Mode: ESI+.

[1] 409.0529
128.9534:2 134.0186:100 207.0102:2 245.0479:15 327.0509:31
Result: Ranked ion formulas (unconfirmed): C13H17N2O11S+ (93% of fragment height). If right, neutral C13H16N2O11S, [M+H]+. Assuming C13H17N2O11S+: main product ions: 327.0509 C9H15N2O9S+, 245.0479 C10H13O5S+. tR 493 s.

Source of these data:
Species: Homo sapiens
MS platform: Q-Exactive HF
This injection: time: after training; treatment: after mindfulness training
Dataset: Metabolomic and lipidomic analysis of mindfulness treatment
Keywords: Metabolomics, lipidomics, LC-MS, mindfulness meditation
